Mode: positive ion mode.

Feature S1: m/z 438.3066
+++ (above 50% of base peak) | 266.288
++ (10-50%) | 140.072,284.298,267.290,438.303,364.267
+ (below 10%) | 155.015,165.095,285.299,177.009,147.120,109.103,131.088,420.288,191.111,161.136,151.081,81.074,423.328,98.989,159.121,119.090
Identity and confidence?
Candidate ion formulas, none certain: C25H44NO3S+ (score 0.65, explains 71%). Top candidate: [M+H]+ of C25H43NO3S. Under C25H44NO3S+: assigned ions: 364.267 C22H38NOS+, 284.298 C18H38NO+, 266.288 C18H36N+, 191.111 C9H19O2S+, 165.095 C7H17O2S+, 161.136 C9H21S+, 151.081 C6H15O2S+, 147.120 C8H19S+, 140.072 C7H10NO2+, 131.088 C7H15S+. RT = 6.8 min

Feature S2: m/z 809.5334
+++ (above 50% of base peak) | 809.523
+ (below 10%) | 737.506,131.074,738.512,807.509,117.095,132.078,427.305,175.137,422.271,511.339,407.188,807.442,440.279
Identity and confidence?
Best ion formula, uncertain: C39H78NaO15+. Another ion of the same compound would help confirm this. RT = 6.7 min

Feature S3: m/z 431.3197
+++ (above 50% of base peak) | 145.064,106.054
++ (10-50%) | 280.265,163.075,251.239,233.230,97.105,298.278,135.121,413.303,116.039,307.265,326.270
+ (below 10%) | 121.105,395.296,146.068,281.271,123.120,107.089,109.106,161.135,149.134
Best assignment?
Low-mass fragments fit 149.134 C11H17+. RT = 6.7 min

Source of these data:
Sample origin: Mus musculus
Instrument: impact
Preparation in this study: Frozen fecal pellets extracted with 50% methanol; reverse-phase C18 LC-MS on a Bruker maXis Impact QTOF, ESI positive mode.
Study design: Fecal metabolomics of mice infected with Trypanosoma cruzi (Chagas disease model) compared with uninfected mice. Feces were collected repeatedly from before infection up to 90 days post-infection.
This injection: time: day 7 post-infection; latitude and longitude as deposited: 32.84 N, 117.26 W; infection phase: post; material: feces; treatment: Trypanosoma cruzi infection (CL+Luc); health: Chagas disease (infected); method: LC-MS C18 positive ESI, maXis Impact; extract: 50% methanol
Accession: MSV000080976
